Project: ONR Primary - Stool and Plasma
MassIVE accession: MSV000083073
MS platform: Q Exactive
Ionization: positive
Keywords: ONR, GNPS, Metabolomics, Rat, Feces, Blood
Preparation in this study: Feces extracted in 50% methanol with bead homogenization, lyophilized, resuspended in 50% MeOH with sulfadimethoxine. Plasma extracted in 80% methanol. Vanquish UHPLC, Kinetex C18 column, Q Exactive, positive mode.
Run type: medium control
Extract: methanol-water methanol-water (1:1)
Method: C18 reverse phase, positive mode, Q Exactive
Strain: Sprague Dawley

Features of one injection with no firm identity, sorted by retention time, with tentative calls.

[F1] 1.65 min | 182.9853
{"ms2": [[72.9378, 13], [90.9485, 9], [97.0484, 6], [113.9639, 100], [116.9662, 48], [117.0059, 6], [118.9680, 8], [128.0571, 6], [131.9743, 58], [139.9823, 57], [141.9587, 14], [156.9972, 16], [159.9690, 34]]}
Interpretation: Likely inorganic or metal-containing ion.

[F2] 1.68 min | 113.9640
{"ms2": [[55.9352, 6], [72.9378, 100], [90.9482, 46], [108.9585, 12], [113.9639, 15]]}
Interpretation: Probably not a sample metabolite as such: iron adduct ion, FeC2H4NO+.

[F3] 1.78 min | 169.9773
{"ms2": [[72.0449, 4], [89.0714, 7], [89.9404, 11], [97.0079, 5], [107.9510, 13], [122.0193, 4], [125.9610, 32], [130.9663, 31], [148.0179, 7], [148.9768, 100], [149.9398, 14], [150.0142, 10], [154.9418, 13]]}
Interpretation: Likely inorganic or metal-containing ion.

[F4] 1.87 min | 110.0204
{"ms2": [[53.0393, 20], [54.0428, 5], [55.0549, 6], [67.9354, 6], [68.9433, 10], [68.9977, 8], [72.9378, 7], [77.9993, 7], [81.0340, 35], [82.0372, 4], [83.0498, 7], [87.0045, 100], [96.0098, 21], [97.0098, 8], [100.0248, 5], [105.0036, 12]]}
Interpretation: Probably not a sample metabolite as such: magnesium adduct ion, MgC2H4N3O+. A better scan would help confirm this.

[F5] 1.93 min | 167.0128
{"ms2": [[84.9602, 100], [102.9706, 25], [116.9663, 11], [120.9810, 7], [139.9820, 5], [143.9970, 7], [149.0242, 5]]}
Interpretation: Likely inorganic or metal-containing ion.

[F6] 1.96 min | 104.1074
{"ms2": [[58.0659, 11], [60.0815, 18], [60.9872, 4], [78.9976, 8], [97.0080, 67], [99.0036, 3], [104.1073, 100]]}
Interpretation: The ion is C5H14NO+.

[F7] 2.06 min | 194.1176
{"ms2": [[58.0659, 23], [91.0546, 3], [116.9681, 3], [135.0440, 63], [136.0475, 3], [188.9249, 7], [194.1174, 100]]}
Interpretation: [M]+ of C11H16NO2; best candidate, uncertain: (4-carboxyphenyl)methyl-trimethylazanium, C[N+](C)(C)Cc1ccc(C(=O)O)cc1.
Peak assignments: m/z 58.0659 C3H8N+; m/z 91.0546 C7H7+; m/z 135.0440 C8H7O2+ loss of C3H9N; m/z 194.1174 C11H16NO2+ (precursor)
Structure candidates for C11H16NO2 [M]+, most likely first: (4-carboxyphenyl)methyl-trimethylazanium, C[N+](C)(C)Cc1ccc(C(=O)O)cc1 0.57; (3-carboxyphenyl)methyl-trimethylazanium, C[N+](C)(C)Cc1cccc(C(=O)O)c1 0.06; something else 0.37

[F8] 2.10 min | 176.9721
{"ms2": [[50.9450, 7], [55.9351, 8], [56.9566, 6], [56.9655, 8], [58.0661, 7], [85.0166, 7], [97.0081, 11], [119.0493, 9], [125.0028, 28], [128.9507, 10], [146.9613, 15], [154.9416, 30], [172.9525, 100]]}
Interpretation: Likely inorganic or metal-containing ion.
